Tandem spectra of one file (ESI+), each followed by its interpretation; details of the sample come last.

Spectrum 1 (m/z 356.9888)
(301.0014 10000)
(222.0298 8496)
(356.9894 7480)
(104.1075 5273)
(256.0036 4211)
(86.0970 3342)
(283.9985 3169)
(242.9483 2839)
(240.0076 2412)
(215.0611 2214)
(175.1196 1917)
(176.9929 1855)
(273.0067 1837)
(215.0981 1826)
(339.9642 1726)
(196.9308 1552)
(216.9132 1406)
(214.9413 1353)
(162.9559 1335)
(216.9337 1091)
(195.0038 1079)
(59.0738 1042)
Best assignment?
Low-mass fragments fit 104.1075 C5H14NO+, 86.0970 C5H12N+. Often a marker: 104.1075 (choline); isomers are possible. No confident formula. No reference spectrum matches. The spectrum may be mixed. tR 1.3 min. Collision energy 40.

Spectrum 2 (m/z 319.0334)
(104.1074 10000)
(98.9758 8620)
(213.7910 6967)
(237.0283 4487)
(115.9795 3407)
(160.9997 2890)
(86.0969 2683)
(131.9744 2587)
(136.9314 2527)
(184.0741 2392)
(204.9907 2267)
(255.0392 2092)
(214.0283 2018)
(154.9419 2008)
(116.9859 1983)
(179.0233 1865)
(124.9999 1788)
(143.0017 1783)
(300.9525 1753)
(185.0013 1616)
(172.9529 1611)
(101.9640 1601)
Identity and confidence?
Low-mass fragments fit 104.1074 C5H14NO+, 86.0969 C5H12N+. Often a marker: 104.1074 (choline); isomers are possible. No confident formula. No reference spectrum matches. The spectrum may be mixed. tR 1.3 min. Collision energy 40.

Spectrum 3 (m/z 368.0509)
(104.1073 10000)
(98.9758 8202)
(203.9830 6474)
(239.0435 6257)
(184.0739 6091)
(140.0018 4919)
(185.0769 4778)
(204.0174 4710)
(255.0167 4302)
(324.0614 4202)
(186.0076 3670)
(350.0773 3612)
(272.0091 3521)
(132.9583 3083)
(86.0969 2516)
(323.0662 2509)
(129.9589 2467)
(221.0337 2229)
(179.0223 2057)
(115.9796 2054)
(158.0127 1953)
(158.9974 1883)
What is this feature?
Neutral losses: CO2 to 324.0614. Low-mass fragments fit 104.1073 C5H14NO+, 86.0969 C5H12N+. Often a marker: 104.1073 (choline); isomers are possible. No confident formula. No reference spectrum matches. The spectrum may be mixed. tR 1.3 min. Collision energy 40.

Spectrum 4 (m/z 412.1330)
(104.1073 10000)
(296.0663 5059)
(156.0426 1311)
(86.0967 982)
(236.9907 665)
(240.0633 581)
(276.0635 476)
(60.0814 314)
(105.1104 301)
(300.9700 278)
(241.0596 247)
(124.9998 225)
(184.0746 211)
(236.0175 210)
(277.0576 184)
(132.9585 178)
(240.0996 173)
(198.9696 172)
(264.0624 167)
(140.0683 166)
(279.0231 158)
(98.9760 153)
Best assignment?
Low-mass fragments fit 104.1073 C5H14NO+, 86.0967 C5H12N+. Often a marker: 104.1073 (choline); isomers are possible. No confident formula. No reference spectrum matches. tR 1.3 min. Collision energy 40.

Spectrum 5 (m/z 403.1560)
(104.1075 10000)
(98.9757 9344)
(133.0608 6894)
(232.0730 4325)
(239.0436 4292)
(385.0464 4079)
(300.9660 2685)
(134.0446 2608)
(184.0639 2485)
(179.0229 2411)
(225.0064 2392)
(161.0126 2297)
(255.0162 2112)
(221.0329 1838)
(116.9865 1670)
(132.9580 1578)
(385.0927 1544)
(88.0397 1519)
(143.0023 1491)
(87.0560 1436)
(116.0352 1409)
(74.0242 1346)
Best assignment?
Low-mass fragments fit 116.0352 C4H6NO3+, 104.1075 C5H14NO+, 88.0397 C3H6NO2+, 87.0560 C3H7N2O+, 74.0242 C2H4NO2+. Often a marker: 104.1075 (choline); isomers are possible. No confident formula. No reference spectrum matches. tR 1.3 min. Collision energy 40.

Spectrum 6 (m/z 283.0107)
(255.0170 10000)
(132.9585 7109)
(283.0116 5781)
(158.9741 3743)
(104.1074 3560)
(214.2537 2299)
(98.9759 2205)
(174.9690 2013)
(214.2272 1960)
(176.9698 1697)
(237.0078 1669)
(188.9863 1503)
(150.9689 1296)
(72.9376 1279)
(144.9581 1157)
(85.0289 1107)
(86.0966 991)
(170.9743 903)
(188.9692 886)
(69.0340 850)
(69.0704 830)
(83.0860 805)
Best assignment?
Neutral losses: CO to 255.0170, C5H8O4 to 150.9689. Low-mass fragments fit 85.0289 C4H5O2+, 69.0704 C5H9+, 69.0340 C4H5O+. No confident formula. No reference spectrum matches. tR 1.3 min. Collision energy 40.

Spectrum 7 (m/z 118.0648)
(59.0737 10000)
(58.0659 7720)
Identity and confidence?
The ion is C8H8N+. The spectrum may be mixed. tR 1.3 min. Collision energy 40.

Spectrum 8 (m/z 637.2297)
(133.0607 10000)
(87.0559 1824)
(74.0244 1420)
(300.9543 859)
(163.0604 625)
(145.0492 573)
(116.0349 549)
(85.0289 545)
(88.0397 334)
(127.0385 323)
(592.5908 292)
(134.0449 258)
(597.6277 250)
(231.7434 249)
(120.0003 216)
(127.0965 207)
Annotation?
Low-mass fragments fit 116.0349 C4H6NO3+, 87.0559 C3H7N2O+, 85.0289 C4H5O2+, 74.0244 C2H4NO2+. No confident formula. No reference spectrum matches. tR 1.4 min. Collision energy 40.

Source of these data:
Source: Triticum aestivum
Acquired on: Thermo Q Exactive HF-X Orbitrap
Material: grain
Method: positive polarity, C18
Strain: Zhengmai 7698
Extract: 80% methanol
Sample metadata: sample source: wheat grains; cultivar: ZM7698
Dataset: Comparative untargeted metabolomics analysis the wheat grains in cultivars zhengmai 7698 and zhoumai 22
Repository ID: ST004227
